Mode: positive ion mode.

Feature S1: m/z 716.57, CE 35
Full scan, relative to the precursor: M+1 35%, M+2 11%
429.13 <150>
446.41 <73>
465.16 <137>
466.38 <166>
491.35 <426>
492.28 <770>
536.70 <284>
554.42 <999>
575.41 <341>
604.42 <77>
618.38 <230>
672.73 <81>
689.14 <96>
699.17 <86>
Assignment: Tentative composition C40H78NO9+. This spectrum alone may not be enough to confirm it. Eluted at 48.3 min.

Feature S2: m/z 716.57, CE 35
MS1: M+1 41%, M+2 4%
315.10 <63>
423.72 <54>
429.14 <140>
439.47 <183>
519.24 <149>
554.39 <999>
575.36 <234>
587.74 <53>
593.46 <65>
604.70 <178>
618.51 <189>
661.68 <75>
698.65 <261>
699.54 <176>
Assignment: Tentative composition C40H78NO9+. This spectrum alone may not be enough to confirm it. Eluted at 45.5 min.

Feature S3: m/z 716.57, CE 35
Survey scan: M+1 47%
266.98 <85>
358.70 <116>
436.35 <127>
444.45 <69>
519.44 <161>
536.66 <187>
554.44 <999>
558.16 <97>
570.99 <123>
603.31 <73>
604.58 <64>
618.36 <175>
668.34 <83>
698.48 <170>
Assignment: Tentative composition C40H78NO9+. This spectrum alone may not be enough to confirm it. Eluted at 45.5 min.

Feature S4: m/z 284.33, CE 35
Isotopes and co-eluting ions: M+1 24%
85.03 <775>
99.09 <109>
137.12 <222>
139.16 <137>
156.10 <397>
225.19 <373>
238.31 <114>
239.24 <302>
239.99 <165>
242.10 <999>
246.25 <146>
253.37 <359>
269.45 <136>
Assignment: Tentative composition C19H42N+. This spectrum alone may not be enough to confirm it. Eluted at 40.7 min.

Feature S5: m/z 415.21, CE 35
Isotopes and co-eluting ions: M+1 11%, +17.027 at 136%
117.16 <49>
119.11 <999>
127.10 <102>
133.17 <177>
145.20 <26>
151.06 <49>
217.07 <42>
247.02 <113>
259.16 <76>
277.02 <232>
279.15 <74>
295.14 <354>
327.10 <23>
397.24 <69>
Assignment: Tentative composition C24H31O6+. This spectrum alone may not be enough to confirm it. Eluted at 40.6 min.

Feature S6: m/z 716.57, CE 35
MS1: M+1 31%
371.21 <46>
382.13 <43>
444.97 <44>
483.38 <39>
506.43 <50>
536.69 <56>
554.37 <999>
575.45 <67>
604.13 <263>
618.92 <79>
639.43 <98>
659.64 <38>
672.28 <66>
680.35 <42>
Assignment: Tentative composition C40H78NO9+. This spectrum alone may not be enough to confirm it. Eluted at 45.3 min.

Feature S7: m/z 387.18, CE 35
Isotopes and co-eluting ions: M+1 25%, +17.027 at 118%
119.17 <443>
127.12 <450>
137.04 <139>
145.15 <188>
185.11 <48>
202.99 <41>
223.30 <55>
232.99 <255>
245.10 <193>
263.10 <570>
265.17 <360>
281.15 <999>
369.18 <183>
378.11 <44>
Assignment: Tentative composition C22H27O6+. This spectrum alone may not be enough to confirm it. Eluted at 36.4 min.

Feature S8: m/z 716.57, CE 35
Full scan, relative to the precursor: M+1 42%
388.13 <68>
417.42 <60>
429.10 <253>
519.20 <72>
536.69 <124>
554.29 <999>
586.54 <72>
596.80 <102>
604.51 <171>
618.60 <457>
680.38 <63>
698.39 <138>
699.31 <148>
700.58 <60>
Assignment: Tentative composition C40H78NO9+. This spectrum alone may not be enough to confirm it. Eluted at 45.5 min.

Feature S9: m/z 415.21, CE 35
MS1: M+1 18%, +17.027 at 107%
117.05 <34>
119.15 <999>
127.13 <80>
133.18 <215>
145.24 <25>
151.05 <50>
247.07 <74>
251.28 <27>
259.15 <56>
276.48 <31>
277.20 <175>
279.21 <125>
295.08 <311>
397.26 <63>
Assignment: Tentative composition C24H31O6+. This spectrum alone may not be enough to confirm it. Eluted at 40.5 min.

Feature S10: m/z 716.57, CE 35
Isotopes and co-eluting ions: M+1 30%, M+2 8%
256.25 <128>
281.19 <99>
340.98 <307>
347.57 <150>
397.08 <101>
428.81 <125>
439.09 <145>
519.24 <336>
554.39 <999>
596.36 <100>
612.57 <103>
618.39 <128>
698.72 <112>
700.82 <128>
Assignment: Tentative composition C40H78NO9+. This spectrum alone may not be enough to confirm it. Eluted at 45.8 min.

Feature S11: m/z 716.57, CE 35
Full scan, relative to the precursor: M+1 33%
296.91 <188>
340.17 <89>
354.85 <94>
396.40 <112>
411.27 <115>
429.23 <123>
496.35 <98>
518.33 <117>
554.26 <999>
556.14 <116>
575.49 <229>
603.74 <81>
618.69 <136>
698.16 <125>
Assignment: Tentative composition C40H78NO9+. This spectrum alone may not be enough to confirm it. Eluted at 45.4 min.

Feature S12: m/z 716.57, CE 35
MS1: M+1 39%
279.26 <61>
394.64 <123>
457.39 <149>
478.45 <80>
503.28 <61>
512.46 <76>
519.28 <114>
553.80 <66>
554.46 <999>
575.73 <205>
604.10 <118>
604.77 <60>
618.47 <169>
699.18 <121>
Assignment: Tentative composition C40H78NO9+. This spectrum alone may not be enough to confirm it. Eluted at 45.9 min.

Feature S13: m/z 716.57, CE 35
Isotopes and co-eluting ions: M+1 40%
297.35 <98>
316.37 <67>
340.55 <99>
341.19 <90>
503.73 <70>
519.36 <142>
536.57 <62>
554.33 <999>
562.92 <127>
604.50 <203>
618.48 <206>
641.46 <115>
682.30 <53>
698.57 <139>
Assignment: Tentative composition C40H78NO9+. This spectrum alone may not be enough to confirm it. Eluted at 45.3 min.

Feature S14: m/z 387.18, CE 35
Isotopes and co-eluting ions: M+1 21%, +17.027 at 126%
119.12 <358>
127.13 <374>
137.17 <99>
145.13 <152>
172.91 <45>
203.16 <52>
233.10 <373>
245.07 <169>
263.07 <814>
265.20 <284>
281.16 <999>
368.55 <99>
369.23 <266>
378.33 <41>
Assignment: Tentative composition C22H27O6+. This spectrum alone may not be enough to confirm it. Eluted at 36.5 min.

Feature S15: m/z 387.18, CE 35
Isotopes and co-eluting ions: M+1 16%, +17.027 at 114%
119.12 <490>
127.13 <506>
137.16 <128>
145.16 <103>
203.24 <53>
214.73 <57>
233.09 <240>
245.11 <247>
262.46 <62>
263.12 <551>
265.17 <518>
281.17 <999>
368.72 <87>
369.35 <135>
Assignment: Tentative composition C22H27O6+. This spectrum alone may not be enough to confirm it. Eluted at 36.5 min.

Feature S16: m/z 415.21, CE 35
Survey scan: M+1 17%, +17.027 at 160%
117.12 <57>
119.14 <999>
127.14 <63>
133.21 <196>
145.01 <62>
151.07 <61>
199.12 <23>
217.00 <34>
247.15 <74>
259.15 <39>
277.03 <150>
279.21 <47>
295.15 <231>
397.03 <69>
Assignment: Tentative composition C24H31O6+. This spectrum alone may not be enough to confirm it. Eluted at 40.5 min.

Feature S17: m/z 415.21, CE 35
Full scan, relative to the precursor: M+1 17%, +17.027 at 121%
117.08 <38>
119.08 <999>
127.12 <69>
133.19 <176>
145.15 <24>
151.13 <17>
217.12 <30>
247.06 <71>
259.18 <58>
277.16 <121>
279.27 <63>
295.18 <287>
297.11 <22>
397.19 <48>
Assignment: Tentative composition C24H31O6+. This spectrum alone may not be enough to confirm it. Eluted at 40.5 min.

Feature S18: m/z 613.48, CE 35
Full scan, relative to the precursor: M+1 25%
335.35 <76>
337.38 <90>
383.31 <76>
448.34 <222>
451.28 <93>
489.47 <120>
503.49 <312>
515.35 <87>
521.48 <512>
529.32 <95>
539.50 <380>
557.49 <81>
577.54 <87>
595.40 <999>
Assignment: Tentative composition C39H65O5+. This spectrum alone may not be enough to confirm it. Eluted at 44.7 min.

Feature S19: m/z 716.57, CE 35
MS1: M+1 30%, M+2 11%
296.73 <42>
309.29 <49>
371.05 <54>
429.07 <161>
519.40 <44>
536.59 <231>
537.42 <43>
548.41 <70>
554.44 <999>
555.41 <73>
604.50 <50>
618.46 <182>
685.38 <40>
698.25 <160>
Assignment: Tentative composition C40H78NO9+. This spectrum alone may not be enough to confirm it. Eluted at 45.5 min.

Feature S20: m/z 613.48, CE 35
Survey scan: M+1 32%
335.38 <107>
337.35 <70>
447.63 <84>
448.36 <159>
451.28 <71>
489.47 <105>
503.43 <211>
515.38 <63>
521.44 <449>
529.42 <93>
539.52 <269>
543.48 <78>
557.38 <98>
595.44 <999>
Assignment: Tentative composition C39H65O5+. This spectrum alone may not be enough to confirm it. Eluted at 44.9 min.

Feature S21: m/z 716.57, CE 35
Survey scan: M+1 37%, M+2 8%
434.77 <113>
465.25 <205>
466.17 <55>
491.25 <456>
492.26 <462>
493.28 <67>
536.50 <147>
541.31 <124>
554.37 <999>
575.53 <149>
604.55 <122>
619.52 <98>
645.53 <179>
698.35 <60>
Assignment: Tentative composition C40H78NO9+. This spectrum alone may not be enough to confirm it. Eluted at 48.3 min.

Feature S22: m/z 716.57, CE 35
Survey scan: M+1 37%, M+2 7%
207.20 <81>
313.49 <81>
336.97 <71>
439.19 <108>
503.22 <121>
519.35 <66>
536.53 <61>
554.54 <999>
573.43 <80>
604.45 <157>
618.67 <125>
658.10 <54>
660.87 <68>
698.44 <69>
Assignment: Tentative composition C40H78NO9+. This spectrum alone may not be enough to confirm it. Eluted at 45.4 min.

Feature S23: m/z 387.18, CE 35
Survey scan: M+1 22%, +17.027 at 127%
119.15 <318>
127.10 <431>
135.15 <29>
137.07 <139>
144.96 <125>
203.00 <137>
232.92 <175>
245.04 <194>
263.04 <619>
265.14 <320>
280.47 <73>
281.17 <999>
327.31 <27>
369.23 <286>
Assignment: Tentative composition C22H27O6+. This spectrum alone may not be enough to confirm it. Eluted at 36.5 min.

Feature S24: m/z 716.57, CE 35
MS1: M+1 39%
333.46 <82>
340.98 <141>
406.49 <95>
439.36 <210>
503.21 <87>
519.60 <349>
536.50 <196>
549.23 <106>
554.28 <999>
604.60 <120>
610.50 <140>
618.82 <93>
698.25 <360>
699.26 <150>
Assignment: Tentative composition C40H78NO9+. This spectrum alone may not be enough to confirm it. Eluted at 45.8 min.

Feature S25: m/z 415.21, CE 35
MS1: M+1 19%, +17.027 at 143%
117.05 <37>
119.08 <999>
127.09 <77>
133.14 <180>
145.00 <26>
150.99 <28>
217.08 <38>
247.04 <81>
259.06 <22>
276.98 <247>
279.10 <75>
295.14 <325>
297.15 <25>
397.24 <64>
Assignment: Tentative composition C24H31O6+. This spectrum alone may not be enough to confirm it. Eluted at 40.6 min.

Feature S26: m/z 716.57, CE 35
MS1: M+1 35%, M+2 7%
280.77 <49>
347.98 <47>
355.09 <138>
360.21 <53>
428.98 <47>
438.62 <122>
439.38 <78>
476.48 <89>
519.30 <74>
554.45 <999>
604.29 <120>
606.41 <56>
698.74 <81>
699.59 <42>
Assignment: Tentative composition C40H78NO9+. This spectrum alone may not be enough to confirm it. Eluted at 45.8 min.

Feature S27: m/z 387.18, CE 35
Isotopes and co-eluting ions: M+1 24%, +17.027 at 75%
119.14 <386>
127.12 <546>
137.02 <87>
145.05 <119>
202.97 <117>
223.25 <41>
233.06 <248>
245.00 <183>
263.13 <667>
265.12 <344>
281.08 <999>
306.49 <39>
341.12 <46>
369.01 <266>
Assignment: Tentative composition C22H27O6+. This spectrum alone may not be enough to confirm it. Eluted at 36.6 min.

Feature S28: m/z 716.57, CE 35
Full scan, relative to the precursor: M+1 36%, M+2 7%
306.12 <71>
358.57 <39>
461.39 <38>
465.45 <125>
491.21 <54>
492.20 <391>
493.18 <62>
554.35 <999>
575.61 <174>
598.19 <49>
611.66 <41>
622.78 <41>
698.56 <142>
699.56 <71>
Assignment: Tentative composition C40H78NO9+. This spectrum alone may not be enough to confirm it. Eluted at 48.3 min.

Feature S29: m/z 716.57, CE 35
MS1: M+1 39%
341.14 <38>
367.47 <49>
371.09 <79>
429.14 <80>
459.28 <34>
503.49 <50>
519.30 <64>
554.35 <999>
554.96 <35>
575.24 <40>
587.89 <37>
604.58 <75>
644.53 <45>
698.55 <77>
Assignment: Tentative composition C40H78NO9+. This spectrum alone may not be enough to confirm it. Eluted at 45.3 min.

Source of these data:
Source given for the study: Brassica oleracea var. capitata
MS platform: LTQ-FT (Thermo Fisher Scientific)
This injection: tissue: leaf; cultivar: YR Seisyun; treatment: 0t compost; organism: Brassica oleracea var. capitata
Data set: Effect of compost for cabbage metabolites
Accession: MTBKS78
